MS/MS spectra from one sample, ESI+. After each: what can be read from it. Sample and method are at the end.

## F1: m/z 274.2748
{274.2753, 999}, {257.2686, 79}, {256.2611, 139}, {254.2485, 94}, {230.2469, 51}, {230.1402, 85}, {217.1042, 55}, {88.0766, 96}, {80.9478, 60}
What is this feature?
Best ion formula, uncertain: C16H36NO2+. Retention 11.4 min.

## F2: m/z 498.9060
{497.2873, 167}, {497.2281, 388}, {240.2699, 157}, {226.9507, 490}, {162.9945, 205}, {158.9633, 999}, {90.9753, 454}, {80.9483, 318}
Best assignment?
Likely inorganic or metal-containing ion. Estimated probability 0.80. Retention 11.2 min.

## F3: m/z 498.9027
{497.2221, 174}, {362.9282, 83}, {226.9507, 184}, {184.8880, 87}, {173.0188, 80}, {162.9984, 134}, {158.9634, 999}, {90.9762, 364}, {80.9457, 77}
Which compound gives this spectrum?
Likely inorganic or metal-containing ion. Estimated probability 0.80. Retention 11.7 min.

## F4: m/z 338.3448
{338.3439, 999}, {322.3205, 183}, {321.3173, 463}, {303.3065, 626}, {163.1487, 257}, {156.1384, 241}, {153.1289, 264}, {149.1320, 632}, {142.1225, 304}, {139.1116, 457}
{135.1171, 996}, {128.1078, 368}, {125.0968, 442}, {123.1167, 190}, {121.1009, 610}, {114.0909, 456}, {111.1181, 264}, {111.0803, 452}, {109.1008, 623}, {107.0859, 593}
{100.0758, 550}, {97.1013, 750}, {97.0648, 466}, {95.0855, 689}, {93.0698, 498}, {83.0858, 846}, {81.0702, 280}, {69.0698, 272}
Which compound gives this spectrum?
Losses from the precursor: NH3 to 321.3173, H2O + NH3 to 303.3065. Fragments with one fitting formula: 135.1171 C10H15+, 123.1167 C9H15+, 121.1009 C9H13+, 114.0909 C6H12NO+, 111.0803 C7H11O+, 109.1008 C8H13+, 107.0859 C8H11+, 100.0758 C5H10NO+, 97.1013 C7H13+, 97.0648 C6H9O+, 95.0855 C7H11+, 93.0698 C7H9+, 83.0858 C6H11+, 81.0702 C6H9+, 69.0698 C5H9+. No confident formula. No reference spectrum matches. Retention 9.3 min.

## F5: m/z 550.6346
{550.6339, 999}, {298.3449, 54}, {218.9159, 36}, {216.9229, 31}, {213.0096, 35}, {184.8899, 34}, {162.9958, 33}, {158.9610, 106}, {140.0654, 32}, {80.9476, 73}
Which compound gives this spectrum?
Likely inorganic or metal-containing ion. This scan alone may not settle the call. Estimated probability 0.74. Retention 11.3 min.

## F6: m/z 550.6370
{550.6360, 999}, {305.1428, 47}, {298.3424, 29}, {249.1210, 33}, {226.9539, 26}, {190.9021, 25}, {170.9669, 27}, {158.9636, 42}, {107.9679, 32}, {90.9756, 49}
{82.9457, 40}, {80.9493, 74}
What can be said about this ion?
Likely inorganic or metal-containing ion. Estimated probability 0.65. Retention 10.9 min.

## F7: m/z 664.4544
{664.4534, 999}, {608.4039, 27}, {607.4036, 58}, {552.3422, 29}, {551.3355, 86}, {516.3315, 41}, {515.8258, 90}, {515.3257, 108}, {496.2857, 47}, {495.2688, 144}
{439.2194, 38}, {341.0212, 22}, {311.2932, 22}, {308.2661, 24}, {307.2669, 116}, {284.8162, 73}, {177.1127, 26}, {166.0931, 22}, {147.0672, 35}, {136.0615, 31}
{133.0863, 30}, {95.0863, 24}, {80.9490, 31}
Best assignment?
Fragments with one fitting formula: 136.0615 C5H6N5+, 133.0863 C6H13O3+. Often a marker: 136.0615 (protonated adenine), 133.0863 (polyethylene glycol unit); isomers are possible. No confident formula. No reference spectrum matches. Retention 9.6 min.

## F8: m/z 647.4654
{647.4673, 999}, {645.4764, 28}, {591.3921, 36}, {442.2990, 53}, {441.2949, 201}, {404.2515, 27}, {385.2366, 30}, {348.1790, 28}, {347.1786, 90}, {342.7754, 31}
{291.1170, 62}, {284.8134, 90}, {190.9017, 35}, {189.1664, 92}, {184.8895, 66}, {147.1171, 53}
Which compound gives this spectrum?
Fragments with one fitting formula: 147.1171 C11H15+. Candidate ion formulas, none certain: C34H67N2O7S+ 0.14. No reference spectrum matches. Retention 10.1 min.

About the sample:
Source given for the study: Marine Sediment
Mass spectrometer: impact
This injection: material: marine reef sediment; extract: 50% methanol; method: C18 RP-UHPLC, positive mode, Bruker maXis Impact
Study: SEED Sediment Samples Dec 2018
Repository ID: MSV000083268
